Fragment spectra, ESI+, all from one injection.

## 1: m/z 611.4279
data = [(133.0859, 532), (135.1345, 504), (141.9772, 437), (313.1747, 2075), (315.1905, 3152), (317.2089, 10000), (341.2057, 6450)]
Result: Composition C36H60NaO6+; not identified further. Another ion of the same compound would help confirm this. RT = 324 s

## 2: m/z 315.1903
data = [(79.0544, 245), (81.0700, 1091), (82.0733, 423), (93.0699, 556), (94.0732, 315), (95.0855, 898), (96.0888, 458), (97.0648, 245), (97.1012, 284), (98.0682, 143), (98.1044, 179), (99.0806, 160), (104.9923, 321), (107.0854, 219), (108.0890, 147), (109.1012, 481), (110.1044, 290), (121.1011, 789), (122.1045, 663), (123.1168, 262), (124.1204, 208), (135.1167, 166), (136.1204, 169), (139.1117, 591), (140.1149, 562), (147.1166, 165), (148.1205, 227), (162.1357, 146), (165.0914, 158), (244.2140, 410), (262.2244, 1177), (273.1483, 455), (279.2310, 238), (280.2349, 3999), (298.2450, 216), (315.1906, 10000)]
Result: Tentative composition C18H24N3O2+. What was isolated is the M+1 isotope of that ion. RT = 327 s

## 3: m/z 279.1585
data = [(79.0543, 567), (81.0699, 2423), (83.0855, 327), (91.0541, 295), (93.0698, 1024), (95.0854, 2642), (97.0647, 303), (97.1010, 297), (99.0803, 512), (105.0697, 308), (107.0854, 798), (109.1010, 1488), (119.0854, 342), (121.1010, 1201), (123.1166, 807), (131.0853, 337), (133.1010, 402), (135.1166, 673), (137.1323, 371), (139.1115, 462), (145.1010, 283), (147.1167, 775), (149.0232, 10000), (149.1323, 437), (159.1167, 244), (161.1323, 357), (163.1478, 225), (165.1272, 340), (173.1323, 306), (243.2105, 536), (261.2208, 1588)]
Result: Tentatively Dibutyl phthalate, CCCCOC(=O)c1ccccc1C(=O)OCCCC or a related isomer (C16H22O4, [M+H]+). Likely class: Benzene and substituted derivatives. RT = 328 s.
Structure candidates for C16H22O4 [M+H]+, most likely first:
63% Dibutyl phthalate, CCCCOC(=O)c1ccccc1C(=O)OCCCC
6% Diisobutyl phthalate, CC(C)COC(=O)c1ccccc1C(=O)OCC(C)C
31% none of these
Peak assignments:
79.0543 = C6H7+
81.0699 = C6H9+
93.0698 = C7H9+
95.0854 = C7H11+
99.0803 = C6H11O+
107.0854 = C8H11+
109.1010 = C8H13+
121.1010 = C9H13+
123.1166 = C9H15+
133.1010 = C10H13+
135.1166 = C10H15+
139.1115 = C9H15O+
147.1167 = C11H15+
149.0232 = C8H5O3+
149.1323 = C11H17+

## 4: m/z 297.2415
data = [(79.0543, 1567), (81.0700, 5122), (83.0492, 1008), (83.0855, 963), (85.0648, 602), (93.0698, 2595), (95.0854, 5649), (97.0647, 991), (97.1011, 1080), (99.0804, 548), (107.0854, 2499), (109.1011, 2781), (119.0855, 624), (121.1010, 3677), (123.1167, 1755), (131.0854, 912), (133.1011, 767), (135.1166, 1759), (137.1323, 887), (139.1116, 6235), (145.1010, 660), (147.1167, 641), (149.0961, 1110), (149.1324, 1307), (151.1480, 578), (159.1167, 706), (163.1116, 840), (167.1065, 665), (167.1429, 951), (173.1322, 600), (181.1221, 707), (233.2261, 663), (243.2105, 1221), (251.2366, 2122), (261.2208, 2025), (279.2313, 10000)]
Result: Likely the lipid FA 18:2;O (C18H32O3, [M+H]+). RT = 332 s.
Peak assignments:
79.0543 = C6H7+
81.0700 = C6H9+
83.0492 = C5H7O+
83.0855 = C6H11+
85.0648 = C5H9O+
93.0698 = C7H9+
95.0854 = C7H11+
97.0647 = C6H9O+
97.1011 = C7H13+
99.0804 = C6H11O+
107.0854 = C8H11+
109.1011 = C8H13+
119.0855 = C9H11+
121.1010 = C9H13+
123.1167 = C9H15+
131.0854 = C10H11+
133.1011 = C10H13+
135.1166 = C10H15+
137.1323 = C10H17+
139.1116 = C9H15O+
145.1010 = C11H13+
147.1167 = C11H15+
149.0961 = C10H13O+
149.1324 = C11H17+
151.1480 = C11H19+
159.1167 = C12H15+
163.1116 = C11H15O+
167.1065 = C10H15O2+
167.1429 = C11H19O+
181.1221 = C11H17O2+
233.2261 = C17H29+ loss of CH2O2 + H2O
243.2105 = C18H27+ loss of 3 H2O
251.2366 = C17H31O+ loss of CH2O2
261.2208 = C18H29O+ loss of 2 H2O
279.2313 = C18H31O2+ loss of H2O

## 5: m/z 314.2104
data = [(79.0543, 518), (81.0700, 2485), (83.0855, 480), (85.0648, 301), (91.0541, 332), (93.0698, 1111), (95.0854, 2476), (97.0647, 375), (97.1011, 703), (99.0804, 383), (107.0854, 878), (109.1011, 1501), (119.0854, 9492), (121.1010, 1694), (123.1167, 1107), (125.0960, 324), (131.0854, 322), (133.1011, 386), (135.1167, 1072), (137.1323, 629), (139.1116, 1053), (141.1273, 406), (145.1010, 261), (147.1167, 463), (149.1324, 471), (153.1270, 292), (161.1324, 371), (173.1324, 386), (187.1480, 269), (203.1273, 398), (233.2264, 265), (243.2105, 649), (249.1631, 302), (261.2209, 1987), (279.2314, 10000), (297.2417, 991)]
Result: Composition C20H28NO2+; not identified further. A better scan would help confirm this. RT = 334 s.
Peak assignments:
79.0543 = C6H7+
81.0700 = C6H9+
83.0855 = C6H11+
93.0698 = C7H9+
95.0854 = C7H11+
97.1011 = C7H13+
107.0854 = C8H11+
109.1011 = C8H13+
119.0854 = C9H11+
121.1010 = C9H13+
123.1167 = C9H15+
135.1167 = C10H15+
137.1323 = C10H17+
139.1116 = C9H15O+
141.1273 = C9H17O+
147.1167 = C11H15+
149.1324 = C11H17+
243.2105 = C18H27+ loss of C2HNO2

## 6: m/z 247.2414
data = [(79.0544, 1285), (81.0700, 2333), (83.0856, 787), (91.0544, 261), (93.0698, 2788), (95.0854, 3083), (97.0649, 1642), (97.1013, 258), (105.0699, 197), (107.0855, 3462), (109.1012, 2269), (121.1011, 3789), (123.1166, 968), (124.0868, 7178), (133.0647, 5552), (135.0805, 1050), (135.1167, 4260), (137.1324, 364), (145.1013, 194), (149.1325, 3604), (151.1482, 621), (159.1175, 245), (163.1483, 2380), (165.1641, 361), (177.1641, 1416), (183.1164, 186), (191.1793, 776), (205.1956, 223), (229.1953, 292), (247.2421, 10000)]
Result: Composition C18H31+; not identified further. RT = 340 s.
Peak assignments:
79.0544 = C6H7+
81.0700 = C6H9+
83.0856 = C6H11+
93.0698 = C7H9+
95.0854 = C7H11+
107.0855 = C8H11+
109.1012 = C8H13+
121.1011 = C9H13+
123.1166 = C9H15+
135.1167 = C10H15+
137.1324 = C10H17+
149.1325 = C11H17+ loss of C7H14
151.1482 = C11H19+ loss of C7H12
163.1483 = C12H19+ loss of C6H12
165.1641 = C12H21+ loss of C6H10
177.1641 = C13H21+ loss of C5H10
191.1793 = C14H23+ loss of C4H8
247.2421 = C18H31+ (precursor)

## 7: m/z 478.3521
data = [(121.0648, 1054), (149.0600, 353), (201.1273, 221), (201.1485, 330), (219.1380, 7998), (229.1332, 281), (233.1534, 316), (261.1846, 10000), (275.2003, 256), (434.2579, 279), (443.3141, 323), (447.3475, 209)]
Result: Candidate ion formulas, none certain: C28H48NO5+, score 0.90. If right, neutral C28H47NO5, [M+H]+. Under C28H48NO5+: assigned ions: 261.1846 C17H25O2+, 219.1380 C14H19O2+, 121.0648 C8H9O+. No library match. RT = 342 s

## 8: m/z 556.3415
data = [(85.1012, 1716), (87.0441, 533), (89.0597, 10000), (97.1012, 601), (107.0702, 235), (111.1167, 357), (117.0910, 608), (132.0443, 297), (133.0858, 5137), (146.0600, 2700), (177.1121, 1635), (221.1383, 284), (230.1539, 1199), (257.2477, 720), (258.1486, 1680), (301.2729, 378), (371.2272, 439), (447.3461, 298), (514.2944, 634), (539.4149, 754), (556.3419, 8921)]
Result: Fragments with one fitting formula: 133.0858 C6H13O3+, 117.0910 C6H13O2+, 97.1012 C7H13+, 89.0597 C4H9O2+, 87.0441 C4H7O2+, 85.1012 C6H13+. Commonly read as 133.0858 (polyethylene glycol unit), 89.0597 (polyethylene glycol unit), though other structures fit. No confident formula. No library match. RT = 343 s

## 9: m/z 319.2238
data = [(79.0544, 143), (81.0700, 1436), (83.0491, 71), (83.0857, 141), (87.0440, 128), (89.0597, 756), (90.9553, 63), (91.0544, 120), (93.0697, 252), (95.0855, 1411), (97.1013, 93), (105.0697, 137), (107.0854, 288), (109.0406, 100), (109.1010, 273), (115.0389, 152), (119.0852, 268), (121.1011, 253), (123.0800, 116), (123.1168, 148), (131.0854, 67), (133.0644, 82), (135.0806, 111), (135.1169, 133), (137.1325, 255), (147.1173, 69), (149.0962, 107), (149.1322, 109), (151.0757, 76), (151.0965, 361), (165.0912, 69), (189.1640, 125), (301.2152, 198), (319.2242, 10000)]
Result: Tentative composition C18H32NaO3+. RT = 344 s.
Peak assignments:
79.0544 = C6H7+
81.0700 = C6H9+
83.0491 = C5H7O+
83.0857 = C6H11+
87.0440 = C4H7O2+
91.0544 = C7H7+
93.0697 = C7H9+
95.0855 = C7H11+
97.1013 = C7H13+
105.0697 = C8H9+
107.0854 = C8H11+
109.1010 = C8H13+
115.0389 = C5H7O3+
119.0852 = C9H11+
121.1011 = C9H13+
123.0800 = C8H11O+
123.1168 = C9H15+
131.0854 = C10H11+
133.0644 = C9H9O+
135.0806 = C9H11O+
135.1169 = C10H15+
137.1325 = C10H17+
147.1173 = C11H15+
149.0962 = C10H13O+
149.1322 = C11H17+
151.0757 = C9H11O2+
165.0912 = C10H13O2+
189.1640 = C14H21+
319.2242 = C18H32NaO3+ (precursor)

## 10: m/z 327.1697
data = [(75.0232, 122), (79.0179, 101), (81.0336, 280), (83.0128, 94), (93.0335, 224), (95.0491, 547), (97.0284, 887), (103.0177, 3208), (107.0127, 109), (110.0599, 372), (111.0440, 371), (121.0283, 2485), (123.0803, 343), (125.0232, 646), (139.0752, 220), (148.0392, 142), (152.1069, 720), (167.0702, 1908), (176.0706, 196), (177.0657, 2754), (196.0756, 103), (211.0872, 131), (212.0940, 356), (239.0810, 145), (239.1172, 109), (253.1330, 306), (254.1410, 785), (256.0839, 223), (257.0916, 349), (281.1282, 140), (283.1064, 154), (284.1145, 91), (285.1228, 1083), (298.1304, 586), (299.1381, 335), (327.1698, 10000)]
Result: C19H23N2O3+; most likely C19H22N2O3 as [M+H]+. No structure assigned. RT = 344 s.
Peak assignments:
81.0336 = C5H5O+
93.0335 = C6H5O+
95.0491 = C6H7O+
97.0284 = C5H5O2+
110.0599 = C6H8NO+
111.0440 = C6H7O2+
121.0283 = C7H5O2+
123.0803 = C8H11O+
125.0232 = C6H5O3+
139.0752 = C8H11O2+
148.0392 = C8H6NO2+
152.1069 = C9H14NO+
167.0702 = C9H11O3+
176.0706 = C10H10NO2+
177.0657 = C9H9N2O2+
211.0872 = C13H11N2O+
212.0940 = C13H12N2O+•
239.0810 = C14H11N2O2+ loss of C5H12O
253.1330 = C16H17N2O+ loss of C3H6O2
254.1410 = C16H18N2O+•
257.0916 = C14H13N2O3+ loss of C5H10
281.1282 = C17H17N2O2+ loss of C2H6O
283.1064 = C16H15N2O3+ loss of C3H8
285.1228 = C16H17N2O3+ loss of C3H6
298.1304 = C17H18N2O3+•
299.1381 = C17H19N2O3+ loss of C2H4
327.1698 = C19H23N2O3+ (precursor)

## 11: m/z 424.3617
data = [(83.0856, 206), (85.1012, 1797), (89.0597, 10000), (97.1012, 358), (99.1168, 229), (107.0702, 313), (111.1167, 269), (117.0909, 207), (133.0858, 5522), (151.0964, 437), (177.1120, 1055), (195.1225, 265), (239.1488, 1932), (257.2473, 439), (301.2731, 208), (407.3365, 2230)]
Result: Likely Laureth-5, CCCCCCCCCCCCOCCOCCOCCOCCOCCO or a close isomer (C22H46O6, [M+NH4]+). RT = 347 s.
Structure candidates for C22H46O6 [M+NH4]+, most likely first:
82% Laureth-5, CCCCCCCCCCCCOCCOCCOCCOCCOCCO
18% none of these
Peak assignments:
85.1012 = C6H13+
151.0964 = C6H15O4+
239.1488 = C10H23O6+
407.3365 = C22H47O6+ loss of NH3

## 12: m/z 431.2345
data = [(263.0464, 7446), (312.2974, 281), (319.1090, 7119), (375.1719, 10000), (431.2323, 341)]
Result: Precursor loses C4H8 to 375.1719. Candidate ion formulas, none certain: C25H36O4P+, score 0.13. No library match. RT = 356 s

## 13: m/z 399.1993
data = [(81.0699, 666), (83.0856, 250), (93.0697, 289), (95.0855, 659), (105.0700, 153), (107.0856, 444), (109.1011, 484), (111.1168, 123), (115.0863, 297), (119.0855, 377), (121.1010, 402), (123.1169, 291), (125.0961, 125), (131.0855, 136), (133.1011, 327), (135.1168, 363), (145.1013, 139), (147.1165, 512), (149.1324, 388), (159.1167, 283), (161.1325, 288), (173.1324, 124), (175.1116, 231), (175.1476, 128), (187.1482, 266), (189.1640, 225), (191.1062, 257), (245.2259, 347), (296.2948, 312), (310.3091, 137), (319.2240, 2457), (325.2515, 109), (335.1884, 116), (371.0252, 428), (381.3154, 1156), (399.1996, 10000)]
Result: Fragments with one fitting formula: 173.1324 C13H17+, 161.1325 C12H17+, 159.1167 C12H15+, 149.1324 C11H17+, 147.1165 C11H15+, 145.1013 C11H13+, 135.1168 C10H15+, 133.1011 C10H13+, 131.0855 C10H11+, 125.0961 C8H13O+, 123.1169 C9H15+, 121.1010 C9H13+, 119.0855 C9H11+, 115.0863 C5H11N2O+, 109.1011 C8H13+, 107.0856 C8H11+, 105.0700 C8H9+, 95.0855 C7H11+, 93.0697 C7H9+, 83.0856 C6H11+, 81.0699 C6H9+. No confident formula. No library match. RT = 369 s

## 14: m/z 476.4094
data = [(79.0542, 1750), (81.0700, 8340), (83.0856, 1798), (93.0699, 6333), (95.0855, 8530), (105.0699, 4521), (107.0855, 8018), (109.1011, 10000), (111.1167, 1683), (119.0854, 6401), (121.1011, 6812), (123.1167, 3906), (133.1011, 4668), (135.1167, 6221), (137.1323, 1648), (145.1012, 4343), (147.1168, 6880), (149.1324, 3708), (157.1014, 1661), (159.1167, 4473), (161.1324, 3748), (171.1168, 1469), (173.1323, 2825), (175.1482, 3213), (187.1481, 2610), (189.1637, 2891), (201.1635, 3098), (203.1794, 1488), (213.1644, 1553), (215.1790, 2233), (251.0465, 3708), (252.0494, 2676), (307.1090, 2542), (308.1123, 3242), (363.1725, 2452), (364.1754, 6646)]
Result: C30H54NO3+; most likely C30H50O3 as [M+NH4]+. No structure assigned. RT = 382 s.
Peak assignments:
79.0542 = C6H7+
81.0700 = C6H9+
83.0856 = C6H11+
93.0699 = C7H9+
95.0855 = C7H11+
105.0699 = C8H9+
107.0855 = C8H11+
109.1011 = C8H13+
111.1167 = C8H15+
119.0854 = C9H11+
121.1011 = C9H13+
123.1167 = C9H15+
133.1011 = C10H13+
135.1167 = C10H15+
137.1323 = C10H17+
145.1012 = C11H13+
147.1168 = C11H15+
149.1324 = C11H17+
157.1014 = C12H13+
159.1167 = C12H15+
161.1324 = C12H17+
171.1168 = C13H15+
173.1323 = C13H17+
175.1482 = C13H19+
187.1481 = C14H19+
189.1637 = C14H21+
201.1635 = C15H21+
203.1794 = C15H23+
213.1644 = C16H21+
215.1790 = C16H23+

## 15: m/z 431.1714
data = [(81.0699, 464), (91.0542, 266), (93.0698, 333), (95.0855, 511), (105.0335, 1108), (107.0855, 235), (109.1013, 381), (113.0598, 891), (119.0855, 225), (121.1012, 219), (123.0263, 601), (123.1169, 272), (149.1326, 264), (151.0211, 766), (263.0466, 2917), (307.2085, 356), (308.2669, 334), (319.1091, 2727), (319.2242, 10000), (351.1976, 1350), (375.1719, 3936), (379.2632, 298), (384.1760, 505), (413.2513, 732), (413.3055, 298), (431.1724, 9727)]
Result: Fragments with one fitting formula: 113.0598 C6H9O2+, 95.0855 C7H11+. No confident formula. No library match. RT = 386 s

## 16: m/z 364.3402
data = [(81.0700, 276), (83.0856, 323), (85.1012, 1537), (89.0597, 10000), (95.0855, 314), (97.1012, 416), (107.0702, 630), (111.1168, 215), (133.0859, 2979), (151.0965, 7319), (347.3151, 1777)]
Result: Tentatively 2-[2-(2-tetradecoxyethoxy)ethoxy]ethanol, CCCCCCCCCCCCCCOCCOCCOCCO or a related isomer (C20H42O4, [M+NH4]+). RT = 388 s.
Structure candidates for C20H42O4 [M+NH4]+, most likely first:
61% 2-[2-(2-tetradecoxyethoxy)ethoxy]ethanol, CCCCCCCCCCCCCCOCCOCCOCCO
39% none of these
Peak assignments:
85.1012 = C6H13+
97.1012 = C7H13+
107.0702 = C4H11O3+
151.0965 = C6H15O4+
347.3151 = C20H43O4+ loss of NH3

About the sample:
Sample origin: Homo sapiens
Acquired on: Q Exactive
Study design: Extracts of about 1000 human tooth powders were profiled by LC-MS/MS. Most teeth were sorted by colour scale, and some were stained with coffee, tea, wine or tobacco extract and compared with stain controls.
Material: tooth powder
Method: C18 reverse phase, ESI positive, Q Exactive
Clinical group: no disease reported
Extract: methanol-water (1:1)
Dataset: phase2 1000 teeth
Keywords: Teeth, Stains
